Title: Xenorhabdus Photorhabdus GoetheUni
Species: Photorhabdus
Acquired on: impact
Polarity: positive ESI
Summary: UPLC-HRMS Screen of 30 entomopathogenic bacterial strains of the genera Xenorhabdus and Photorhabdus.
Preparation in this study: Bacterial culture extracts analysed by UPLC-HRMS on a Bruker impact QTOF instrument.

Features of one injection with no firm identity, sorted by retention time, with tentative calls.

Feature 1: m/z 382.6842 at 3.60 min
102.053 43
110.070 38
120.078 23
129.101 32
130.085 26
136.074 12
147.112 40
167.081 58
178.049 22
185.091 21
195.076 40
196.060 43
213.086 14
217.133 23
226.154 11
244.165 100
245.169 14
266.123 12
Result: Small ions: 102.053 C4H8NO2+. Formula: undetermined. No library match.

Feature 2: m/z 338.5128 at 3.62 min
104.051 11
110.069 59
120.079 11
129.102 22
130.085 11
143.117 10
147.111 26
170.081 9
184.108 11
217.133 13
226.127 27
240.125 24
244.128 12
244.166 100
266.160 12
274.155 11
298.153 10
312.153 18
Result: Formula: undetermined. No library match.

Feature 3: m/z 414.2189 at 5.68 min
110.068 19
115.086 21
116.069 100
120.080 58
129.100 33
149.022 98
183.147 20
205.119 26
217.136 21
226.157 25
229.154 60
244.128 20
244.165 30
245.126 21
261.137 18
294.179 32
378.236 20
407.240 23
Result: Small ions: 116.069 C5H10NO2+, 115.086 C5H11N2O+. Candidate ion formulas, none certain: C23H32N3O2S+ (88% of fragment height). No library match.

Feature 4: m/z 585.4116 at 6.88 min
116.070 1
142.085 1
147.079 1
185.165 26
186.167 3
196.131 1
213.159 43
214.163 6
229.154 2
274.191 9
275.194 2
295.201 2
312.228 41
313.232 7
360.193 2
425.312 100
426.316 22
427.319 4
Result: [M+H]+ of C32H52N6O4; a weak lead is Rhabdopeptide 7, CNC(C(=O)NC(C(=O)NC(C(=O)N(C)C(C(=O)NCCc1c[nH]c2ccccc12)C(C)C)C(C)C)C(C)C)C(C)C or something close to it.
Peak assignments: m/z 274.191 C16H24N3O+; m/z 185.165 C10H21N2O+
Structure candidates for C32H52N6O4 [M+H]+, most likely first: 13% Rhabdopeptide 7, CNC(C(=O)NC(C(=O)NC(C(=O)N(C)C(C(=O)NCCc1c[nH]c2ccccc12)C(C)C)C(C)C)C(C)C)C(C)C; 87% something else

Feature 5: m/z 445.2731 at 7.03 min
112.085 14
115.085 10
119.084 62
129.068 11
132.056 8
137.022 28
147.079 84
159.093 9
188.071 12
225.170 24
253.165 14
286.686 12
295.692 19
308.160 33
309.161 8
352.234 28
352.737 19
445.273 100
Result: Small ions: 115.085 C5H11N2O+. Formula: undetermined. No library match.

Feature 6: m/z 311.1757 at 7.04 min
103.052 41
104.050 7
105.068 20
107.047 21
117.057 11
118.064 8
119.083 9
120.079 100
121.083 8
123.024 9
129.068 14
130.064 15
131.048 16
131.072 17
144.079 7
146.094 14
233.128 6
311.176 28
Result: Ion C19H23N2O2+, likely [M+H]+ of C19H22N2O2; structure open. Class: Carboxylic acids and derivatives.
Peak assignments: m/z 311.176 C19H23N2O2+ precursor; m/z 146.094 C10H12N+; m/z 144.079 C10H10N+; m/z 131.048 C9H7O+; m/z 130.064 C9H8N+; m/z 129.068 C10H9+; m/z 120.079 C8H10N+; m/z 119.083 C9H11+; m/z 118.064 C8H8N+; m/z 107.047 C7H7O+; m/z 105.068 C8H9+; m/z 104.050 C7H6N+; m/z 103.052 C8H7+

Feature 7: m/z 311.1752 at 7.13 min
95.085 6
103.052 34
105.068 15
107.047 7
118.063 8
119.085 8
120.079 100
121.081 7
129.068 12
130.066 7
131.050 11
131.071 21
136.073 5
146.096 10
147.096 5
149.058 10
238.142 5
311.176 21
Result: Ion C19H23N2O2+, likely [M+H]+ of C19H22N2O2; structure open. Class: Carboxylic acids and derivatives.
Peak assignments: m/z 149.058 C9H9O2+; m/z 146.096 C10H12N+; m/z 136.073 C8H10NO+; m/z 129.068 C10H9+; m/z 120.079 C8H10N+; m/z 119.085 C9H11+; m/z 118.063 C8H8N+; m/z 107.047 C7H7O+; m/z 105.068 C8H9+; m/z 103.052 C8H7+; m/z 95.085 C7H11+

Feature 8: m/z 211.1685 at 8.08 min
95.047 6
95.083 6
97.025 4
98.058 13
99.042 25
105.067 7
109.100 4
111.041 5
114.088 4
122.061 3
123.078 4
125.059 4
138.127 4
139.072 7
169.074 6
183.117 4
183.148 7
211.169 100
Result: Best ion formula, uncertain: C13H23O2+.

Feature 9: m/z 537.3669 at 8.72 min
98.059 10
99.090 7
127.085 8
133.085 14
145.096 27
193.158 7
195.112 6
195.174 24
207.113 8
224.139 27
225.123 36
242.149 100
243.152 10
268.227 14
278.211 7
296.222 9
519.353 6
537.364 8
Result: Candidate ion formulas, none certain: C33H49N2O4+ (96% of fragment height). If C33H49N2O4+: fragment formulas: 519.353 C33H47N2O3+, 278.211 C17H28NO2+, 268.227 C16H30NO2+, 195.174 C13H23O+, 195.112 C10H15N2O2+, 193.158 C13H21O+, 145.096 C6H13N2O2+, 127.085 C6H11N2O+, 99.090 C5H11N2+, 98.059 C5H8NO+. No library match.

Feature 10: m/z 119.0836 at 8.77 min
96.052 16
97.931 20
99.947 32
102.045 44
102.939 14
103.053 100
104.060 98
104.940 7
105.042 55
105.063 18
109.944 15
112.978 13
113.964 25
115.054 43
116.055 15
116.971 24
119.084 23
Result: Best ion formula, uncertain: C9H11+. This scan alone may not settle the call. Some main peaks are unassigned, so the spectrum may be mixed.

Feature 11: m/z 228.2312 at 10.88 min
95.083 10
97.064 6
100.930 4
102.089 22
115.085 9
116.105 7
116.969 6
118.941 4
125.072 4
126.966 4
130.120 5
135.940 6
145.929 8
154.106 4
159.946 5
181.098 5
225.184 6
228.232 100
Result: Best ion formula, uncertain: C14H30NO+.

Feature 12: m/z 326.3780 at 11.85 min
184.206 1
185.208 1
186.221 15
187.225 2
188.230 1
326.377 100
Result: [M]+ of C22H48N; probably Didecyl-dimethylammonium, CCCCCCCCCC[N+](C)(C)CCCCCCCCCC or a near isomer. Class: Organonitrogen compounds. This scan alone may not settle the call.
Peak assignments: m/z 326.377 C22H48N+ precursor; m/z 186.221 C12H28N+
Structure candidates for C22H48N [M]+, most likely first: 46% Didecyl-dimethylammonium, CCCCCCCCCC[N+](C)(C)CCCCCCCCCC; 54% something else

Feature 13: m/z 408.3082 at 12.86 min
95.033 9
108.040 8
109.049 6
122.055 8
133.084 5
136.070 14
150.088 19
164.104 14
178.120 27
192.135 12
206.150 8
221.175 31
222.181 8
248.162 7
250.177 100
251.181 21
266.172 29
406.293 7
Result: Candidate ion formulas, none certain: C24H42NO4+ (94% of fragment height). If C24H42NO4+: peaks explained: 266.172 C15H24NO3+, 250.177 C15H24NO2+, 248.162 C15H22NO2+, 192.135 C12H18NO+, 178.120 C11H16NO+, 164.104 C10H14NO+, 109.049 C3H9O4+, 95.033 C2H7O4+. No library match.

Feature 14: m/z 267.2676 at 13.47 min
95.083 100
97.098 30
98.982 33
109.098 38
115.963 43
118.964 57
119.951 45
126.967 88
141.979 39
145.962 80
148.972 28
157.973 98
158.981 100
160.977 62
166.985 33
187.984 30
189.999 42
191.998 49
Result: Best ion formula, uncertain: C18H35O+. This scan alone may not settle the call. Some main peaks are unassigned, so the spectrum may be mixed.

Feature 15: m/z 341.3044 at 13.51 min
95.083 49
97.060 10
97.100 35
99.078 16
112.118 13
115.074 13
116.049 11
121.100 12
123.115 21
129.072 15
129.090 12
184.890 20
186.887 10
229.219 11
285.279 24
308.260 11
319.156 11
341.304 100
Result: Ion formula C21H41O3+; adduct and structure open. This scan alone may not settle the call.
